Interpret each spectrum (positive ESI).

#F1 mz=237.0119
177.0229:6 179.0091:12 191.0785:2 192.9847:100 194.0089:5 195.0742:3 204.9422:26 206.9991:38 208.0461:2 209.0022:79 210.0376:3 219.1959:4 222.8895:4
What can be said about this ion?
Reads as inorganic or metal-containing ion. This scan alone may not settle the call. Eluted at 774 s.

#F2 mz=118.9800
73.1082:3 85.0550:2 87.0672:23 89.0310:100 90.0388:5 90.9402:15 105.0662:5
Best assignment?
Reads as inorganic or metal-containing ion. This scan alone may not settle the call. Eluted at 761 s.

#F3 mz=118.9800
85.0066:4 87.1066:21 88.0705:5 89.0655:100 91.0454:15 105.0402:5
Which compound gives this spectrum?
Reads as inorganic or metal-containing ion. This scan alone may not settle the call. Eluted at 780 s.

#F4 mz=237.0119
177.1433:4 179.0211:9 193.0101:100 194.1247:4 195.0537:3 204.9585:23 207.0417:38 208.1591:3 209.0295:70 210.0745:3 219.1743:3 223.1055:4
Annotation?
Reads as inorganic or metal-containing ion. This scan alone may not settle the call. Eluted at 761 s.

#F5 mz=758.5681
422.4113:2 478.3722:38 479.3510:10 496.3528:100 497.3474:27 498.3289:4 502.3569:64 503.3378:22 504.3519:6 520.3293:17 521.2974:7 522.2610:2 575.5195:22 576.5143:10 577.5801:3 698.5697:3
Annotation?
Ion formula probably C42H81NO8P+. This scan alone may not settle the call. Eluted at 785 s.

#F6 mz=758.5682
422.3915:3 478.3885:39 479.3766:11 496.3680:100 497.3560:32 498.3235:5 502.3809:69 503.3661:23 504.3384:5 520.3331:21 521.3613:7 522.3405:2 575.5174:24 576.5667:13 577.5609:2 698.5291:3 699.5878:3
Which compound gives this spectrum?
The ion is C42H81NO8P+. This scan alone may not settle the call. Eluted at 782 s.
Peaks:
478.3885 C29H52NO4+
479.3766 C29H51O5+
497.3560 C25H54O7P+
498.3235 C23H49NO8P+
521.3613 C27H54O7P+

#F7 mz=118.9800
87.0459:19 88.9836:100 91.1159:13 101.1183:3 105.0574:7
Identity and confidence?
Reads as inorganic or metal-containing ion. This scan alone may not settle the call. Eluted at 774 s.

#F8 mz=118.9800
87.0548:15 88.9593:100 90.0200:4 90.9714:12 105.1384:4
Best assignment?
Reads as inorganic or metal-containing ion. This scan alone may not settle the call. Eluted at 784 s.

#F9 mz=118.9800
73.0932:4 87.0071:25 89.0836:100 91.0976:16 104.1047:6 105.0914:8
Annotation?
Reads as inorganic or metal-containing ion. This scan alone may not settle the call. Eluted at 769 s.

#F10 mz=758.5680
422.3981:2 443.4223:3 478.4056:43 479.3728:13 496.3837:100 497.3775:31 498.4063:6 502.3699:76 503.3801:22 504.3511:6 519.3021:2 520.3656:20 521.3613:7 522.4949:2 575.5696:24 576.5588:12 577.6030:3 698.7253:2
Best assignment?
Ion formula probably C42H81NO8P+. This scan alone may not settle the call. Eluted at 784 s.

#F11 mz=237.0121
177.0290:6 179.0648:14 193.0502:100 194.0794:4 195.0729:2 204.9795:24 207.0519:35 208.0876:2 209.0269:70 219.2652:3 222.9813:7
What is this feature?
Reads as inorganic or metal-containing ion. This scan alone may not settle the call. Eluted at 768 s.

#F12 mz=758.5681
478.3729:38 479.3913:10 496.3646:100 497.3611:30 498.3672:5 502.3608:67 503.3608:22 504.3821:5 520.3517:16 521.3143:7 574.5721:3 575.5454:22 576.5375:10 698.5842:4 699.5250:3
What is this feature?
Ion formula probably C42H81NO8P+. This scan alone may not settle the call. Eluted at 781 s.

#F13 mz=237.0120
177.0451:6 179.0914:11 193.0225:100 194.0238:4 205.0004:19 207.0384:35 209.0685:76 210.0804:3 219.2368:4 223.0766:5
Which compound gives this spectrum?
Reads as inorganic or metal-containing ion. This scan alone may not settle the call. Eluted at 763 s.

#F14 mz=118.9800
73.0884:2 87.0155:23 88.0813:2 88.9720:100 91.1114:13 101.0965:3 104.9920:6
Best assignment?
Reads as inorganic or metal-containing ion. This scan alone may not settle the call. Eluted at 755 s.

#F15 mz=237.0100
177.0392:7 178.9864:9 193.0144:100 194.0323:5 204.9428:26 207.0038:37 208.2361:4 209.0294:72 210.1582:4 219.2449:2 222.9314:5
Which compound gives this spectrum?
Reads as inorganic or metal-containing ion. This scan alone may not settle the call. Eluted at 758 s.

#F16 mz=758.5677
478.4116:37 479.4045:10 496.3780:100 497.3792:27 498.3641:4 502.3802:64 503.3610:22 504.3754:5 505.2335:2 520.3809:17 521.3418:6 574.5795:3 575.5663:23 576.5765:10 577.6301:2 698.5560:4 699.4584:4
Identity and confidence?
Ion formula probably C42H81NO8P+. Eluted at 780 s.
Peaks:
496.3780 C25H55NO6P+

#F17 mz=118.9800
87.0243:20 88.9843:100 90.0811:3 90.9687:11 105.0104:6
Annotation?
Reads as inorganic or metal-containing ion. This scan alone may not settle the call. Eluted at 782 s.

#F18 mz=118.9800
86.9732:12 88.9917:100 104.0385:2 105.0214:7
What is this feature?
Reads as inorganic or metal-containing ion. This scan alone may not settle the call. Eluted at 770 s.

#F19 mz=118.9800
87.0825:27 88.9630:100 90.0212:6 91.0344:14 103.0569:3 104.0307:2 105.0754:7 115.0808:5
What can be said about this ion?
Reads as inorganic or metal-containing ion. This scan alone may not settle the call. Eluted at 771 s.

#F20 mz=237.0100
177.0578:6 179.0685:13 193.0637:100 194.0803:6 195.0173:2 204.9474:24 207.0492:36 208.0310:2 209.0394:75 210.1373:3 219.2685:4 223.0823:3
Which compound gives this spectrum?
Reads as inorganic or metal-containing ion. This scan alone may not settle the call. Eluted at 762 s.

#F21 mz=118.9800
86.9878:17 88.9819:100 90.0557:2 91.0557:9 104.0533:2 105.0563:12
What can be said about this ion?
Reads as inorganic or metal-containing ion. This scan alone may not settle the call. Eluted at 759 s.

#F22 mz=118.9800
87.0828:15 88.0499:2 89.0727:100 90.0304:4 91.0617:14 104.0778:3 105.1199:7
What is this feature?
Reads as inorganic or metal-containing ion. This scan alone may not settle the call. Eluted at 768 s.

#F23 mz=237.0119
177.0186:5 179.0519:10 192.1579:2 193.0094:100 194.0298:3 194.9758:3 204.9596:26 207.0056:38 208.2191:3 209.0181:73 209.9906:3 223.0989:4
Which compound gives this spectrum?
Reads as inorganic or metal-containing ion. This scan alone may not settle the call. Eluted at 757 s.

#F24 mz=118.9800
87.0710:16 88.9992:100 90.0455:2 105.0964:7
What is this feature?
Reads as inorganic or metal-containing ion. This scan alone may not settle the call. Eluted at 775 s.

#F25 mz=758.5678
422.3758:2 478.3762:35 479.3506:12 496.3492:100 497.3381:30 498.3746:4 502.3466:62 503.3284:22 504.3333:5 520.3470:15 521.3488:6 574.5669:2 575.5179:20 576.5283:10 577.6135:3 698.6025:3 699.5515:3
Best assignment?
Ion formula probably C42H81NO8P+. This scan alone may not settle the call. Eluted at 783 s.
Peaks:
479.3506 C25H52O6P+
497.3381 C28H50O5P+
502.3466 C23H53NO8P+

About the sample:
Organism: Homo sapiens
MS platform: LTQ Orbitrap Velos (Thermo Scientific)
Sample metadata: material: maternal plasma
Study: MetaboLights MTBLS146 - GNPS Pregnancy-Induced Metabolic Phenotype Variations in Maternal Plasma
